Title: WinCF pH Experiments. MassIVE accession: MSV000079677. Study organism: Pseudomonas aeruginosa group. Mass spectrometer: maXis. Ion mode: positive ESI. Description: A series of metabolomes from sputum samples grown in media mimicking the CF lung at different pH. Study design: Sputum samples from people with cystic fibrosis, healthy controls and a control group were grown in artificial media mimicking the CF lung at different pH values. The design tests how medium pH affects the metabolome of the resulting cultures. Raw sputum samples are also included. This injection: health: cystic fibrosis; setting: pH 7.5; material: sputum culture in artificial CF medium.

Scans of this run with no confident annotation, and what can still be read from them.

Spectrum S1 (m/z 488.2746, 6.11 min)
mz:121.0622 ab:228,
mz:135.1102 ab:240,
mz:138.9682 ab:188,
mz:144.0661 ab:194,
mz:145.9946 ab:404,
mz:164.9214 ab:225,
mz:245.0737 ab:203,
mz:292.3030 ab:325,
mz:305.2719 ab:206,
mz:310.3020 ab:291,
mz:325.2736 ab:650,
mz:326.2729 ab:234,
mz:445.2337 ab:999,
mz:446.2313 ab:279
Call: A weak lead: LPE 17:1, C22H44NO7P, [M+Na]+.

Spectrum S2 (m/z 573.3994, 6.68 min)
mz:53.9924 ab:56,
mz:133.0858 ab:136,
mz:149.0235 ab:999 C8H5O3+,
mz:150.0245 ab:82,
mz:151.0239 ab:54 C4H7O6+,
mz:192.1048 ab:47,
mz:205.0841 ab:394,
mz:206.0843 ab:54,
mz:279.1579 ab:454 C16H23O4+,
mz:279.2281 ab:51,
mz:280.1646 ab:75,
mz:297.2436 ab:51 C18H33O3+,
mz:301.1407 ab:204,
mz:302.1450 ab:105
Call: Tentative composition C31H57O9+. Another ion of the same compound would help confirm this. Estimated probability 0.57.

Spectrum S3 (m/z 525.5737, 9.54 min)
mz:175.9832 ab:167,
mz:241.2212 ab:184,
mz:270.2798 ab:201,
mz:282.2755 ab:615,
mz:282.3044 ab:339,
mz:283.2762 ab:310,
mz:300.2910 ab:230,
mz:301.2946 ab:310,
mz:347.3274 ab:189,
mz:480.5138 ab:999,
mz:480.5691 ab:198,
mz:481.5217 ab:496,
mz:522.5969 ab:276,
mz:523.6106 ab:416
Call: Neutral losses: C2H7N to 480.5138.

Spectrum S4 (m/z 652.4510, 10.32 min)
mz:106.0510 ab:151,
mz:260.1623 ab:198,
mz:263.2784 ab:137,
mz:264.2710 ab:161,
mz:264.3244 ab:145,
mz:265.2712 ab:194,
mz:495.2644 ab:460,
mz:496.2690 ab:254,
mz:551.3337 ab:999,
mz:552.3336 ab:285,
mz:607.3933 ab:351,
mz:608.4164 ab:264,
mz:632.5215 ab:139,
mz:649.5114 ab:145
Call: Neutral losses: C2H7N to 607.3933.

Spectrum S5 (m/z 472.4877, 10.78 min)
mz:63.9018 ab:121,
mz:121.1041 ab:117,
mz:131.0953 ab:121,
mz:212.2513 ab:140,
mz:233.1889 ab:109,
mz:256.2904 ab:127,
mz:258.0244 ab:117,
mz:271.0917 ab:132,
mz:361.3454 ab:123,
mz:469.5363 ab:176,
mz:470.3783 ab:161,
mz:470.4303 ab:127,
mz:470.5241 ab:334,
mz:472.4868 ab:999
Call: Unassigned.

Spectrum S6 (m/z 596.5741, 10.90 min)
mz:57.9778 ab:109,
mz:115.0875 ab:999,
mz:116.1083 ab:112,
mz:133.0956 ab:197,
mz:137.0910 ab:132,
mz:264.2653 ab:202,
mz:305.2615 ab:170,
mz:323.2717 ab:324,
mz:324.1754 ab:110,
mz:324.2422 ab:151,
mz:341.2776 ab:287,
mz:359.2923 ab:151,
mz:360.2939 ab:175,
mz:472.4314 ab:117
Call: Small ions: 115.0875 C5H11N2O+.

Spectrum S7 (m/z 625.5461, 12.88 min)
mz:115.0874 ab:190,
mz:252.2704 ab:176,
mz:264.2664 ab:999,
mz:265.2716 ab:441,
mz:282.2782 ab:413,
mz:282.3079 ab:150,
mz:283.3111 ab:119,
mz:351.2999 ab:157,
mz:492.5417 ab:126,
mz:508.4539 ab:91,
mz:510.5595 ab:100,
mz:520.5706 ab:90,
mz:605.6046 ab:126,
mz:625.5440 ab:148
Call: Small ions: 115.0874 C5H11N2O+.

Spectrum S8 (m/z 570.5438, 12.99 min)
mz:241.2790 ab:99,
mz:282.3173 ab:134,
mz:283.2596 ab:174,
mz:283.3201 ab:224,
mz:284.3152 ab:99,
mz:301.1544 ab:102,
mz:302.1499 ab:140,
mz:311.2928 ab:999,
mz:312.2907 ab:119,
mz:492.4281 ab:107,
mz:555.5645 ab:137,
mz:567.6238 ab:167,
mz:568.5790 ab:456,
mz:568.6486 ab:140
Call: Tentative composition C35H72NO4+. This scan alone may not settle the call.
